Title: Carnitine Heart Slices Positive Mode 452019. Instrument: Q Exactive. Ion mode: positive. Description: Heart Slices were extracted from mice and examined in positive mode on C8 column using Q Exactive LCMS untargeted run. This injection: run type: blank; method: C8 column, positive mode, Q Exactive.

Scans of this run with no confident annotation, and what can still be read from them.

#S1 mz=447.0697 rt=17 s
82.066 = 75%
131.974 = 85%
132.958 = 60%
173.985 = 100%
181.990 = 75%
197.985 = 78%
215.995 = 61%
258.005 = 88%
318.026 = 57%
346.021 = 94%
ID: By mass alone: 82.066 C5H8N+.

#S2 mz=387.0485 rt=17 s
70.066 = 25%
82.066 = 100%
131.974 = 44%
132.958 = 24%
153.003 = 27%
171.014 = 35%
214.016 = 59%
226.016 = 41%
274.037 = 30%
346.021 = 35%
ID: By mass alone: 82.066 C5H8N+, 70.066 C4H8N+. Possible markers: 70.066 (proline immonium).

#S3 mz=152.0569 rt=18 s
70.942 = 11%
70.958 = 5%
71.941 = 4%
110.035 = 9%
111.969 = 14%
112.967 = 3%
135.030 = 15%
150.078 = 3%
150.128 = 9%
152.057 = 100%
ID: Composition C5H6N5O+; not identified further.

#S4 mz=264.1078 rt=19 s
70.066 = 13% C4H8N+
84.045 = 16% C4H6NO+
100.040 = 22% C4H6NO2+
136.062 = 28%
152.057 = 100% C4H10NO5+
168.065 = 16% C8H10NO3+ loss of C2H8O4
186.076 = 14% C8H12NO4+ loss of C2H6O3
204.087 = 52% C8H14NO5+ loss of C2H4O2
246.097 = 18% C10H16NO6+ loss of H2O
264.107 = 28% precursor
ID: Ion formula probably C10H18NO7+. This spectrum alone may not be enough to confirm it.

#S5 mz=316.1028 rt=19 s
70.066 = 37% C4H8N+
82.066 = 57% C5H8N+
150.055 = 33% C8H8NO2+
151.039 = 67% C8H7O3+
173.985 = 62%
179.034 = 100% C9H7O4+
196.060 = 41% C9H10NO4+
215.995 = 44%
276.016 = 70%
316.102 = 60% precursor
ID: Ion formula probably C13H18NO8+.

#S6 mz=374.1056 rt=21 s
70.066 = 18% C4H8N+
150.055 = 17% C8H8NO2+
178.050 = 16% C9H8NO3+
179.034 = 17% C9H7O4+
196.060 = 19% C9H10NO4+
296.073 = 20%
314.084 = 17% C11H17NNaO8+ loss of C2H4O2
316.102 = 25%
356.095 = 81% C13H19NNaO9+ loss of H2O
374.105 = 100% precursor
ID: Likely formula C13H21NO10 ([M+Na]+, ion C13H21NNaO10+). This scan alone may not settle the call.
Candidates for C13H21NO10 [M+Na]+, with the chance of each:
N-Acetyl-9-O-acetylneuraminic acid, CC(=O)NC1C(O)CC(O)(C(=O)O)OC1C(O)C(O)COC(C)=O: 25%
CC(=O)NC1C(O)CC(O)(C(=O)O)OC1C(O)C(O)CCC(=O)O: 13%
CC(=O)NC1C(O)C(C(C)=O)C(O)(C(=O)O)OC1C(O)C(O)CO: 5%
7-O-Acetyl-N-acetylneuraminic acid, CC(=O)NC1C(O)CC(O)(C(=O)O)OC1C(OC(C)=O)C(O)CO: 5%
CC(=O)NC1C(O)CC(O)(C(=O)O)OC1C(O)C(CO)OC(C)=O: 5%
none of these: 47%

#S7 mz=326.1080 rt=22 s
70.066 = 26% C4H8N+
76.040 = 35% C2H6NO2+
84.045 = 25% C4H6NO+
112.039 = 25% C5H6NO2+
112.051 = 100%
121.029 = 62% C7H5O2+
167.034 = 32% C8H7O4+
197.044 = 31% C9H9O5+
232.081 = 28% C9H14NO6+ loss of C2H6O4
290.087 = 65% C11H16NO8+ loss of 2 H2O
ID: [M+H]+ of C11H19NO10; best candidate, uncertain: N-Glycolylneuraminic acid, O=C(CO)NC1C(O)CC(O)(C(=O)O)OC1C(O)C(O)CO.
Candidates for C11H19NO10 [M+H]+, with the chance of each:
N-Glycolylneuraminic acid, O=C(CO)NC1C(O)CC(O)(C(=O)O)OC1C(O)C(O)CO: 56%
O=C(CO)NC1(O)C(O)CC(C(=O)O)OC1C(O)C(O)CO: 7%
NC1C(O)CC(OC(=O)CO)(C(=O)O)OC1C(O)C(O)CO: 5%
O=C(CO)NC(C(O)CC(=O)C(=O)O)C(O)C(O)C(O)CO: 5%
O=C(CO)NC1C(O)CC(O)(C(=O)O)OC(C(O)CO)C1O: 5%
none of these: 22%

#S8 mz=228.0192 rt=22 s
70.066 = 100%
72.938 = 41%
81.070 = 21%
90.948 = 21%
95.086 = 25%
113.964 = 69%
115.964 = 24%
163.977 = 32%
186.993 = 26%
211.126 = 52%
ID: By mass alone: 70.066 C4H8N+. Possible markers: 70.066 (proline immonium).

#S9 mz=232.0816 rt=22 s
68.050 = 51% C4H6N+
70.066 = 49% C4H8N+
92.050 = 31% C6H6N+
103.039 = 25% C4H7O3+
108.045 = 72% C6H6NO+
112.040 = 100% C5H6NO2+
154.050 = 21% C7H8NO3+ loss of C2H6O3
156.011 = 94%
201.946 = 47%
232.081 = 56% precursor
ID: Ion formula probably C9H14NO6+.

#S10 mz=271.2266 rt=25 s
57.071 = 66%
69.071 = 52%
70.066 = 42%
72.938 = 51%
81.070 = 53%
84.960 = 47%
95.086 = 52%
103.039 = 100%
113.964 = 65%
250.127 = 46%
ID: By mass alone: 103.039 C4H7O3+, 95.086 C7H11+, 81.070 C6H9+, 70.066 C4H8N+, 69.071 C5H9+. Possible markers: 70.066 (proline immonium).

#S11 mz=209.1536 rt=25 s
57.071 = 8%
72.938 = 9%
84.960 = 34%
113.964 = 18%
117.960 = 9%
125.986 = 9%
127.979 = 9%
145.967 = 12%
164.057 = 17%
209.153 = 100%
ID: By mass alone: 57.071 C4H9+.

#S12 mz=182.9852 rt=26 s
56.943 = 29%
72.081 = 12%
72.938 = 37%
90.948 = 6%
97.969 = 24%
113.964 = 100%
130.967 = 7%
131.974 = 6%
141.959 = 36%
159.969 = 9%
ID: Reads as inorganic or metal-containing ion.

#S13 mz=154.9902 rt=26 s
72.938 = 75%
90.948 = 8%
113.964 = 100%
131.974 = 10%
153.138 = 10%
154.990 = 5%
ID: Reads as inorganic or metal-containing ion.

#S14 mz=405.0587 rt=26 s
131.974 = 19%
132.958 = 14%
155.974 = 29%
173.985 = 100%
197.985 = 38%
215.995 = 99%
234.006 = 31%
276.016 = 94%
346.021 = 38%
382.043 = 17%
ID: Precursor loses C5H7NO3 to 276.016.

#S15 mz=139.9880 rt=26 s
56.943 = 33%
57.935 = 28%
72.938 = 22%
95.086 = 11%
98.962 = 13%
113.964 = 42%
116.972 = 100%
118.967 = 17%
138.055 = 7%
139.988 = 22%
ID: Reads as inorganic or metal-containing ion.

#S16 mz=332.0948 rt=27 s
60.045 = 10% C2H6NO+
121.029 = 15% C7H5O2+
151.039 = 9% C8H7O3+
167.034 = 9% C8H7O4+
179.034 = 11% C9H7O4+
196.060 = 9% C9H10NO4+
274.092 = 26% C11H16NO7+ loss of H3NaO2
314.084 = 71% C11H17NNaO8+ loss of H2O
315.087 = 9%
332.095 = 100% precursor
ID: [M+Na]+ of C11H19NO9; a weak lead is N-acetylneuraminate, CC(=O)NC1C(O)CC(O)(C(=O)O)OC1C(O)C(O)CO or something close to it.
Candidates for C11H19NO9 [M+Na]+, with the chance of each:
N-acetylneuraminate, CC(=O)NC1C(O)CC(O)(C(=O)O)OC1C(O)C(O)CO: 14%
Aceneuramic acid, CC(=O)NC(C(O)CC(=O)C(=O)O)C(O)C(O)C(O)CO: 4%
none of these: 82%

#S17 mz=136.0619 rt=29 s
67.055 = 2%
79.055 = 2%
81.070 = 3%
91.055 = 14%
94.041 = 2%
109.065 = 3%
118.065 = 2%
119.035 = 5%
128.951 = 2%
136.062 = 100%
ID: Ion formula probably C5H6N5+.

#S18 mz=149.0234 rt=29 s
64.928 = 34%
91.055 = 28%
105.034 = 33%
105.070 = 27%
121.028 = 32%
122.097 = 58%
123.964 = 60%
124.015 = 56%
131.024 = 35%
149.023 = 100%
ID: Precursor loses CO to 121.028, CO2 to 105.034.

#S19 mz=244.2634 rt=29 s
57.071 = 26% C4H9+
62.061 = 23% C2H8NO+
70.066 = 3% C4H8N+
71.086 = 15% C5H11+
84.045 = 5%
85.102 = 7% C6H13+
113.964 = 4%
124.039 = 9%
126.055 = 4%
244.263 = 100% precursor
ID: Likely formula C15H33NO ([M+H]+, ion C15H34NO+).

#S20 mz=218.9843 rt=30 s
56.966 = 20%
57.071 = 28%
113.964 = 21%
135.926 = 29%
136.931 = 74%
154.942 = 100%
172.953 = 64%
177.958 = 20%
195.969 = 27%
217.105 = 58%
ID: Reads as inorganic or metal-containing ion. This scan alone may not settle the call.

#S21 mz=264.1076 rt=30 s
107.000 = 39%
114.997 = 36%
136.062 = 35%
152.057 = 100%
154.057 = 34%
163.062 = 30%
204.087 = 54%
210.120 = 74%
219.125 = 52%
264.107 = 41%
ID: Ion formula probably C10H18NO7+. This spectrum alone may not be enough to confirm it.

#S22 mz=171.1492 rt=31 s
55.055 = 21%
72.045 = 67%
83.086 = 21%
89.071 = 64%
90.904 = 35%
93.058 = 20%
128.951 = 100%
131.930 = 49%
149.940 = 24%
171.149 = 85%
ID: Ion formula probably C9H19N2O+.

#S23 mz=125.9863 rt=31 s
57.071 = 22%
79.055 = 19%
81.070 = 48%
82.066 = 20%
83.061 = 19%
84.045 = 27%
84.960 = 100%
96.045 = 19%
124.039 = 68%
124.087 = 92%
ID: Unknown.

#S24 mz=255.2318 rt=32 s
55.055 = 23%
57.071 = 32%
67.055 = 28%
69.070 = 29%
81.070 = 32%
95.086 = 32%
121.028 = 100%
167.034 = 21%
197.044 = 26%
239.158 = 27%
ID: By mass alone: 95.086 C7H11+, 81.070 C6H9+, 69.070 C5H9+, 67.055 C5H7+, 57.071 C4H9+.

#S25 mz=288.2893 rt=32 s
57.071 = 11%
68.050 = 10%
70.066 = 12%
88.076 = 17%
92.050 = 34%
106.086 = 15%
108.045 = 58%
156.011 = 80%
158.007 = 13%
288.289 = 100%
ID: Composition C17H38NO2+; not identified further.

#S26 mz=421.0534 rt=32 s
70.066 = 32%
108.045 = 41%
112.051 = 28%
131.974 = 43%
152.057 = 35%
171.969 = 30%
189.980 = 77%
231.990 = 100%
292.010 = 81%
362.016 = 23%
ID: Likely iron adduct ion: FeC13H21N2O10+.

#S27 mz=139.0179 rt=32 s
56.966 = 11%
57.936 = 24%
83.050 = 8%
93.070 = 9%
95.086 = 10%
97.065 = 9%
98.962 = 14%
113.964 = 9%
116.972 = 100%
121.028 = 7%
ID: Reads as inorganic or metal-containing ion. This scan alone may not settle the call.

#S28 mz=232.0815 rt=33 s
68.050 = 39% C4H6N+
85.029 = 16% C4H5O2+
94.029 = 18% C5H4NO+
103.039 = 26% C4H7O3+
108.045 = 24% C6H6NO+
112.039 = 100% C5H6NO2+
154.050 = 19% C7H8NO3+ loss of C2H6O3
156.011 = 20%
230.140 = 28%
232.081 = 52% precursor
ID: Likely formula C9H13NO6 ([M+H]+, ion C9H14NO6+).

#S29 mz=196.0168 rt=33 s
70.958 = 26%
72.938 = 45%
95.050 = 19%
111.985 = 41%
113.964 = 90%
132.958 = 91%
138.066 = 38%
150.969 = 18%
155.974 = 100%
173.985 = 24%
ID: Reads as inorganic or metal-containing ion.

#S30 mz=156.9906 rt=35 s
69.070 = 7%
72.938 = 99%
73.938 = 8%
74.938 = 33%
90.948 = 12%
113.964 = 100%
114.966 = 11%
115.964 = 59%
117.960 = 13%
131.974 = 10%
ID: Reads as inorganic or metal-containing ion.

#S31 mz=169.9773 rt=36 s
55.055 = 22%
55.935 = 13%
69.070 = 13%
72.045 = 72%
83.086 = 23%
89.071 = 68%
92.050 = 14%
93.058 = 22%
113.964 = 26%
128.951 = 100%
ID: Reads as inorganic or metal-containing ion.

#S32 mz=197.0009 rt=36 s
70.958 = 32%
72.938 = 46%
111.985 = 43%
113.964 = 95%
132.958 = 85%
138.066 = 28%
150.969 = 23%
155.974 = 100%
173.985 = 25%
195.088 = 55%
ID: Reads as inorganic or metal-containing ion.

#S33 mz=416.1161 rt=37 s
67.055 = 24% C5H7+
70.066 = 33% C4H8N+
81.070 = 32% C6H9+
86.097 = 27% C5H12N+
112.051 = 76%
155.010 = 24%
338.082 = 37%
398.104 = 91%
399.110 = 25%
416.116 = 100% precursor
ID: Likely formula C15H23NO11 ([M+Na]+, ion C15H23NNaO11+). This ion alone may not settle the call.

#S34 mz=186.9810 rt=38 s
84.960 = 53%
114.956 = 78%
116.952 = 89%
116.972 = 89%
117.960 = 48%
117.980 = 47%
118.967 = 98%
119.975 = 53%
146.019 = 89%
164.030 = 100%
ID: Reads as inorganic or metal-containing ion. This scan alone may not settle the call.
